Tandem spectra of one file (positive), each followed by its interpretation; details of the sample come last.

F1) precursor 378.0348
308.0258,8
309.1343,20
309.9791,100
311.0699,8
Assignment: Reads as inorganic or metal-containing ion. A better scan would help confirm this. Confidence 0.78. Retention time: 2498 s. CE 35.

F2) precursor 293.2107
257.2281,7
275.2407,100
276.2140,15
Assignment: Composition C18H29O3+; not identified further. A better scan would help confirm this. Much of the strong signal is not assigned to this ion. Retention time: 2499 s. CE 35.

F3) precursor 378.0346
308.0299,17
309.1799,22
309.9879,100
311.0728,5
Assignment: Reads as inorganic or metal-containing ion. A better scan would help confirm this. Confidence 0.78. Retention time: 2500 s. CE 35.

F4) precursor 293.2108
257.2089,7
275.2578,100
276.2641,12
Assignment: Composition C18H29O3+; not identified further. A better scan would help confirm this. Much of the strong signal is not assigned to this ion. Retention time: 2501 s. CE 35.

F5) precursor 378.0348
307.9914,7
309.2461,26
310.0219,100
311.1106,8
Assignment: Reads as inorganic or metal-containing ion. A better scan would help confirm this. Confidence 0.78. Retention time: 2501 s. CE 35.

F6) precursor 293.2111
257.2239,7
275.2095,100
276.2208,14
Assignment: Composition C18H29O3+; not identified further. A better scan would help confirm this. Much of the strong signal is not assigned to this ion. Retention time: 2503 s. CE 35.

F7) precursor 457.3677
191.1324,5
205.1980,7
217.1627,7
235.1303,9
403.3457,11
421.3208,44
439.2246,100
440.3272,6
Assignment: Ion formula probably C30H49O3+. Much of the strong signal is not assigned to this ion. Retention time: 2503 s. CE 35.

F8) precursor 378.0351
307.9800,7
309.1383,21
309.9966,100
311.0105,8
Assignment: Reads as inorganic or metal-containing ion. A better scan would help confirm this. Confidence 0.78. Retention time: 2503 s. CE 35.

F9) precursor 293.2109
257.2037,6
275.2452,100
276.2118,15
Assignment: Composition C18H29O3+; not identified further. A better scan would help confirm this. Much of the strong signal is not assigned to this ion. Retention time: 2505 s. CE 35.

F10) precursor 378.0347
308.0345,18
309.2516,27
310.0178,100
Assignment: Reads as inorganic or metal-containing ion. A better scan would help confirm this. Confidence 0.78. Retention time: 2505 s. CE 35.

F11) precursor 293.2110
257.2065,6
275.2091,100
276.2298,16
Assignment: Composition C18H29O3+; not identified further. A better scan would help confirm this. Much of the strong signal is not assigned to this ion. Retention time: 2507 s. CE 35.

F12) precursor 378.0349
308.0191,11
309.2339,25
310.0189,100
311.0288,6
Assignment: Reads as inorganic or metal-containing ion. A better scan would help confirm this. Confidence 0.78. Retention time: 2507 s. CE 35.

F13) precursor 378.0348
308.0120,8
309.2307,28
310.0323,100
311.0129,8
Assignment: Reads as inorganic or metal-containing ion. A better scan would help confirm this. Confidence 0.78. Retention time: 2509 s. CE 35.

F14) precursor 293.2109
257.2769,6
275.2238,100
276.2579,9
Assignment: Composition C18H29O3+; not identified further. A better scan would help confirm this. Much of the strong signal is not assigned to this ion. Retention time: 2509 s. CE 35.

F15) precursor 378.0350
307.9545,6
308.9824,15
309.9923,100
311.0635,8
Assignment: Reads as inorganic or metal-containing ion. A better scan would help confirm this. Confidence 0.78. Retention time: 2511 s. CE 35.

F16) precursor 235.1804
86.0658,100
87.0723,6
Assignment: Ion formula probably C14H23N2O+. Much of the strong signal is not assigned to this ion. Retention time: 2511 s. CE 35.

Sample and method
Listed for the study as a whole: Jatropha curcas, blank sample
Acquired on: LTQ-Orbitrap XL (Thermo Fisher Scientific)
Run details: isolate: KDRI2022_SE15_JC0001; organism: Jatropha curcas; tissue: fruit; dev stage: stage 1 (female flower-buds)
Dataset: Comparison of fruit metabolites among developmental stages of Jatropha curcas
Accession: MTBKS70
